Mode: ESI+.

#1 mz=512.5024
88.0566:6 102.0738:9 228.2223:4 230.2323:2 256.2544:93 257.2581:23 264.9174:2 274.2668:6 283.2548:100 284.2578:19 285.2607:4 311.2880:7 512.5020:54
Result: Tentative composition C32H66NO3+. This scan alone may not settle the call. Much of the strong signal is not assigned to this ion. Retention 404 s.

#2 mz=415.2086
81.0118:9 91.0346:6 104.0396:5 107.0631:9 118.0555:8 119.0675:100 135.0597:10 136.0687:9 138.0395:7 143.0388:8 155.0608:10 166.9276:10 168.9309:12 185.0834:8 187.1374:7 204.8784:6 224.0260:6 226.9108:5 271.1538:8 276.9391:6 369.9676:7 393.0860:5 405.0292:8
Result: Tentative composition C22H32NaO6+. This scan alone may not settle the call. Retention 314 s.

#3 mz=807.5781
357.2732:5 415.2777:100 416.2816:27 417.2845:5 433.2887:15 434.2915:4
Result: Ion formula C48H80NaO8+; adduct and structure open. This scan alone may not settle the call. Much of the strong signal is not assigned to this ion. Retention 341 s.

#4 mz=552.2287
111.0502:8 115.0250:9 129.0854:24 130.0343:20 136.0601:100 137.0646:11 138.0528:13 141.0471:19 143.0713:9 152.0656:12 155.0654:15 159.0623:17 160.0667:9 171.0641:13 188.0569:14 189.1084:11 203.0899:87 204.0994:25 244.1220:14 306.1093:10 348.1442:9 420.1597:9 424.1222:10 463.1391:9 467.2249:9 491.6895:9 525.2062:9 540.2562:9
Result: Ion C24H34N5O10+, likely [M+H]+ of C24H33N5O10; structure open. This scan alone may not settle the call. Retention 124 s.
Chance of each structure for C24H33N5O10 [M+H]+: CC(NC(=O)C(N)CC(=O)O)C(=O)NC(Cc1ccc(O)cc1)C(=O)N1CCCC1C(=O)NC(CO)C(=O)O, p=44%; not listed, p=56%
Fragment ions: 420.1597: C16H26N3O10+; 348.1442: C18H22NO6+; 306.1093: C14H16N3O5+; 244.1220: C14H16N2O2+•; 188.0569: C8H6N5O+; 155.0654: C3H11N2O5+; 152.0656: C3H10N3O4+; 136.0601: C4H10NO4+

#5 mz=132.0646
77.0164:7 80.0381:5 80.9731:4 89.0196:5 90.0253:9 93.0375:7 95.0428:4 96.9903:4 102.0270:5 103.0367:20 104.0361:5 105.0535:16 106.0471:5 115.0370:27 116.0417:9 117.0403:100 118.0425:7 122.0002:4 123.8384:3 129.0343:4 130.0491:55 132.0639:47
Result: Precursor loses NH3 to 115.0370, HCN to 105.0535. Fragments with one fitting formula: 130.0491 C5H8NO3+. Formula: undetermined. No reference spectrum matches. Retention 118 s.

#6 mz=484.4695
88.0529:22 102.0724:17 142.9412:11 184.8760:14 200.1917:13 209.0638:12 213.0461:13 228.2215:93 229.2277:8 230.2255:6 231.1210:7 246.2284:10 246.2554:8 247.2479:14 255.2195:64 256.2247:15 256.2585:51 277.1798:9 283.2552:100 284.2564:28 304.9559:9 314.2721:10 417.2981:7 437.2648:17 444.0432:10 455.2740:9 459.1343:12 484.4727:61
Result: Tentative composition C30H62NO3+. This scan alone may not settle the call. Much of the strong signal is not assigned to this ion. Retention 397 s.

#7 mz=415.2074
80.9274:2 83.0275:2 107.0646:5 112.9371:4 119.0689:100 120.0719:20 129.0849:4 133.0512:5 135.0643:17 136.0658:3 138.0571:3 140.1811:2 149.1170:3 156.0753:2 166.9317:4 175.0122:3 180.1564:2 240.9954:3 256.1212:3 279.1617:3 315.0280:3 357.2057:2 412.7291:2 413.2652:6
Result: Tentative composition C22H32NaO6+. This scan alone may not settle the call. Retention 315 s.

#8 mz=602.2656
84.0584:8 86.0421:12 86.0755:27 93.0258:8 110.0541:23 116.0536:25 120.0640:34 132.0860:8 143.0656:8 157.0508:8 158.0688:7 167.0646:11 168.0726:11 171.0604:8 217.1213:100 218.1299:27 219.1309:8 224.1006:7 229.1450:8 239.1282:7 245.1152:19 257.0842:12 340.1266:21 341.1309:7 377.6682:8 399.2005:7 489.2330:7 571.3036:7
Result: Ion C29H40N5O7S+, likely [M+H]+ of C29H39N5O7S; structure open. This scan alone may not settle the call. Retention 191 s.
Chance of each structure for C29H39N5O7S [M+H]+: CSCCC(NC(=O)C1CCC(=O)N1)C(=O)N1CCCC1C(=O)NC(Cc1ccccc1)C(=O)N1CCCC1C(=O)O (in silico), p=18%; not listed, p=82%
Fragment ions: 245.1152: C13H15N3O2+•; 229.1450: C13H17N4+; 171.0604: C3H11N2O6+; 157.0508: C8H5N4+; 116.0536: C5H10NS+

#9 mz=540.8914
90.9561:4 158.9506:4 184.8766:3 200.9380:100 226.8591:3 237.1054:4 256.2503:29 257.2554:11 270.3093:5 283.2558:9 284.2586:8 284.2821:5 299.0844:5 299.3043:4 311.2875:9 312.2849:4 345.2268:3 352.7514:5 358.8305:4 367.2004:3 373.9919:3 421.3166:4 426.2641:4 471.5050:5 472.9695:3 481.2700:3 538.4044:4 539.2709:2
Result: Likely inorganic or metal-containing ion. This scan alone may not settle the call. Retention 403 s.

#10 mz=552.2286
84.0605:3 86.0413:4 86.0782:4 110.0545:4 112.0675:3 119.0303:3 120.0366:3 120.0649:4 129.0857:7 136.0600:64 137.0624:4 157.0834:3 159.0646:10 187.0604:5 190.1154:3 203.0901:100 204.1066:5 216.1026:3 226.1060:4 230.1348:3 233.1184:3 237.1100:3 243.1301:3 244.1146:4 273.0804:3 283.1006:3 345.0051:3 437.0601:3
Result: Tentative composition C23H38NO14+. This scan alone may not settle the call. Retention 127 s.

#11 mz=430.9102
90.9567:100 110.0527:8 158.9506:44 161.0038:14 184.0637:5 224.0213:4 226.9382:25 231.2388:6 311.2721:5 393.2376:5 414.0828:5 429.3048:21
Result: Likely inorganic or metal-containing ion. Retention 394 s.

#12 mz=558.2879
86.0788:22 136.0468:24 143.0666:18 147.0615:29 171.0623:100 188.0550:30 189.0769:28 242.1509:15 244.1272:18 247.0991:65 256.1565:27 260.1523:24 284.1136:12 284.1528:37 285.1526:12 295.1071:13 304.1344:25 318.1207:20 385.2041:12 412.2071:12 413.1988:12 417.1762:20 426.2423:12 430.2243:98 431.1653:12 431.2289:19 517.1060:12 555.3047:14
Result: Ion C23H40N7O9+, likely [M+H]+ of C23H39N7O9; structure open. This scan alone may not settle the call. Retention 121 s.
Fragment ions: 431.1653: C16H25N5O9+•; 430.2243: C13H32N7O9+; 417.1762: C20H25N4O6+; 413.1988: C13H29N6O9+; 385.2041: C12H29N6O8+; 318.1207: C16H18N2O5+•; 295.1071: C17H15N2O3+; 285.1526: C7H21N6O6+; 284.1528: C17H20N2O2+•; 260.1523: C15H20N2O2+•; 256.1565: C14H18N5+; 244.1272: C8H16N6O3+•; 242.1509: C11H20N3O3+; 188.0550: C7H10NO5+

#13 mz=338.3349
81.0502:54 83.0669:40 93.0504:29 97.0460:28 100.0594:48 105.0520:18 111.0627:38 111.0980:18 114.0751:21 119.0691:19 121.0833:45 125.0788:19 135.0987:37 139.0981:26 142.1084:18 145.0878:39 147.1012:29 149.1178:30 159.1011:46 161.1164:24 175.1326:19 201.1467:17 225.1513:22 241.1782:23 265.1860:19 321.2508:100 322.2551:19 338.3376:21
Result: Formula: undetermined. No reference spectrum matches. Retention 346 s.

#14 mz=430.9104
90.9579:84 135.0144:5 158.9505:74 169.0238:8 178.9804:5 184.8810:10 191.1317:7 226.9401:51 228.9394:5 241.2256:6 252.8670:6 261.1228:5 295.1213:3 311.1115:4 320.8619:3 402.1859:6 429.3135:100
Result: Likely inorganic or metal-containing ion. Retention 400 s.

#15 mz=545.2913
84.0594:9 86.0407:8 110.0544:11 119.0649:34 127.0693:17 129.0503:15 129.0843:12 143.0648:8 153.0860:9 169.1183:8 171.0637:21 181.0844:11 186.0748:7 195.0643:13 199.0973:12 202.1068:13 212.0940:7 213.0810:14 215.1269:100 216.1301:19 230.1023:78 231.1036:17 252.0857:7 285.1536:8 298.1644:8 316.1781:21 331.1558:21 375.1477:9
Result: Tentative composition C23H41N6O9+. This scan alone may not settle the call. Retention 137 s.
Fragment ions: 331.1558: C8H23N6O8+; 316.1781: C18H24N2O3+•; 285.1536: C11H25O8+; 252.0857: C12H14NO5+; 215.1269: C11H19O4+; 212.0940: C11H10N5+; 202.1068: C9H16NO4+; 195.0643: C10H11O4+; 181.0844: C8H11N3O2+•; 171.0637: C6H9N3O3+•

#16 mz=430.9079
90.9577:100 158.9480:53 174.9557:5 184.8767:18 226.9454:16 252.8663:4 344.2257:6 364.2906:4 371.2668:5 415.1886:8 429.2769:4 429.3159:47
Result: Likely inorganic or metal-containing ion. Retention 402 s.

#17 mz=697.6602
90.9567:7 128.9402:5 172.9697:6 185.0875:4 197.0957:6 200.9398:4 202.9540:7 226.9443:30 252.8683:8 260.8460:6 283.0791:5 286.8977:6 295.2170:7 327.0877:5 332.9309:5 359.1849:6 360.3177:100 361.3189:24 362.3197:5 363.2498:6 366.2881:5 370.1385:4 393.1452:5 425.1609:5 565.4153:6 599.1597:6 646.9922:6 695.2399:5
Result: Ion formula C44H86N2NaO2+; adduct and structure open. This scan alone may not settle the call. Much of the strong signal is not assigned to this ion. Retention 388 s.

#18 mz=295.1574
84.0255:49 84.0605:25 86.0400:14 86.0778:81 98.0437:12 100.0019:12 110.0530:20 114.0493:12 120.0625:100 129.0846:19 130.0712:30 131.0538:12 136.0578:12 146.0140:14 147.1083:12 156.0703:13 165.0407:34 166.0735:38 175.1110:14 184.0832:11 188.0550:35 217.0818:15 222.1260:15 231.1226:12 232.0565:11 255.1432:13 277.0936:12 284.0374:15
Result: Formula: undetermined. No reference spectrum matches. Retention 135 s.

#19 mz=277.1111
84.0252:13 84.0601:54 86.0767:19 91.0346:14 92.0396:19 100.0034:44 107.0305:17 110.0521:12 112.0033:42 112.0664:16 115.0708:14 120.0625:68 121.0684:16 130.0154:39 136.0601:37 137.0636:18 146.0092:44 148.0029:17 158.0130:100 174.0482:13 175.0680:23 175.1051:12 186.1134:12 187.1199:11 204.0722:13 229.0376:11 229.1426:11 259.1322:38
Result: Formula: undetermined. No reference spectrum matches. Retention 128 s.

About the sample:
Instrument: maXis
Extract: methanol
Strain: Parabacteroides sp. D13
Time: 72 h anaerobic incubation
Run type: medium control
Method: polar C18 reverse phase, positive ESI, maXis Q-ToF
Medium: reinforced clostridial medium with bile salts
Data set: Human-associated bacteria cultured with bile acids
